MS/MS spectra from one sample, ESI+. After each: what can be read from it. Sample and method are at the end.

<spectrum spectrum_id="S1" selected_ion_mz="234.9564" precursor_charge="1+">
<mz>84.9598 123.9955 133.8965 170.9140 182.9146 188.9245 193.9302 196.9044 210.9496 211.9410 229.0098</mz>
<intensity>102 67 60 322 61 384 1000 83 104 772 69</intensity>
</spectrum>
Likely inorganic or metal-containing ion. Confidence 0.80. tR 14.3 min.

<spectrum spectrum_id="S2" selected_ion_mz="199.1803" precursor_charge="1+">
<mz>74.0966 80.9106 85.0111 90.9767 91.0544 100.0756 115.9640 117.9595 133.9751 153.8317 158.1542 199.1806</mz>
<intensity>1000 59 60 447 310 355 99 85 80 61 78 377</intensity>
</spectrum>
Best ion formula, uncertain: C11H23N2O+. Confidence 0.61. tR 13.6 min.
Possible structures for C11H22N2O [M+H]+ (probability): 3-cyclohexyl-1,1-diethylurea, CCN(CC)C(=O)NC1CCCCC1: 0.29; something else: 0.71
Peak formulas, by exact mass: 74.0966 C4H12N+ loss of C7H11NO; 91.0544 C7H7+ loss of C4H16N2O; 100.0756 C5H10NO+ loss of C6H13N; 158.1542 C9H20NO+ loss of C2H3N; 199.1806 precursor

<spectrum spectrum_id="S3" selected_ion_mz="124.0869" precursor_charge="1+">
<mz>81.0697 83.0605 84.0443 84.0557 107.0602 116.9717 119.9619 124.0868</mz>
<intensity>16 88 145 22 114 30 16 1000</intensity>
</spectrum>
Composition C6H10N3+; not identified further. Confidence 1.00. tR 13.1 min.
Peak formulas, by exact mass: 83.0605 C4H7N2+ loss of C2H3N; 84.0557 C3H6N3+ loss of C3H4; 107.0602 C6H7N2+ loss of NH3; 124.0868 precursor

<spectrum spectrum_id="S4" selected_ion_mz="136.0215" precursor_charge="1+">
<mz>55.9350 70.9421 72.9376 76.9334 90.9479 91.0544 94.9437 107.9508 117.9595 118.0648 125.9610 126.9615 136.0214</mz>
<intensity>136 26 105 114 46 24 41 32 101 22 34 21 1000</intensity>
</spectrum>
Likely inorganic or metal-containing ion. Confidence 0.80. tR 15.0 min.

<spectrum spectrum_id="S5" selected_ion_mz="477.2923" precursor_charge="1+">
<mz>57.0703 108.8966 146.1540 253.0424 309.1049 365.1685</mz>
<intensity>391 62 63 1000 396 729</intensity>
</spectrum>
Best ion formula, uncertain: C28H43FO3P+. Confidence 0.62. tR 11.1 min.
Possible structures for C28H42FO3P [M+H]+ (probability): CC(C)(C)c1ccc(OP(=O)(F)Oc2ccc(C(C)(C)C)cc2C(C)(C)C)c(C(C)(C)C)c1: 0.31; something else: 0.69
Peak formulas, by exact mass: 57.0703 C4H9+; 309.1049 C16H19FO3P+ loss of C12H24; 365.1685 C20H27FO3P+ loss of C8H16

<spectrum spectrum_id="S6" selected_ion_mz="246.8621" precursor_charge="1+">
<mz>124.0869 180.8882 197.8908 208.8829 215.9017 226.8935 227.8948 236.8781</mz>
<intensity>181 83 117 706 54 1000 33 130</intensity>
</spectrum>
Likely inorganic or metal-containing ion. Confidence 0.80. tR 14.3 min.

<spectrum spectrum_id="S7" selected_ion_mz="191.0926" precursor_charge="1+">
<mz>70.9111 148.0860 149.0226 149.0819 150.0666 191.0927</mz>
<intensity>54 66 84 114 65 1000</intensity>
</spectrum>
Best ion formula, uncertain: C9H11N4O+. The call may need more than this one scan. Confidence 0.69. tR 13.2 min.
Peak formulas, by exact mass: 148.0860 C8H10N3+ loss of HNCO; 149.0819 C7H9N4+ loss of C2H2O; 150.0666 C7H8N3O+ loss of C2H3N; 191.0927 precursor

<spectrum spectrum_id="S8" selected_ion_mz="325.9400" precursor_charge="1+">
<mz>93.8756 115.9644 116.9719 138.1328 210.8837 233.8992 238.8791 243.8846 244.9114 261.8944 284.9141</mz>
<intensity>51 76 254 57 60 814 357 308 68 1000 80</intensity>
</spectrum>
Likely inorganic or metal-containing ion. Confidence 0.80. tR 13.3 min.

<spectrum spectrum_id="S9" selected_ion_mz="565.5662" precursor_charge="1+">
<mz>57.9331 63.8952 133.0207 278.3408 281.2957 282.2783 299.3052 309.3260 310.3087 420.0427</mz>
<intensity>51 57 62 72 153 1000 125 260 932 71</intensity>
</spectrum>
[M+H]+ of C36H72N2O2; a weak lead is N-[2-(hexadecanoylamino)ethyl]octadecanamide, CCCCCCCCCCCCCCCCCC(=O)NCCNC(=O)CCCCCCCCCCCCCCC or something close to it. Confidence 0.52. tR 13.2 min.
Possible structures for C36H72N2O2 [M+H]+ (probability): N-[2-(hexadecanoylamino)ethyl]octadecanamide, CCCCCCCCCCCCCCCCCC(=O)NCCNC(=O)CCCCCCCCCCCCCCC: 0.42; something else: 0.58
Peak formulas, by exact mass: 281.2957 C18H37N2+; 282.2783 C18H36NO+; 299.3052 C18H39N2O+; 309.3260 C20H41N2+

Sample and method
Acquired on: Q Exactive
Run type: blank
Method: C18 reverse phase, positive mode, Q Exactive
Study: ONR Primary - Stool
Keywords: sleep, GNPS, ONR, Stool, Metabolomics
MassIVE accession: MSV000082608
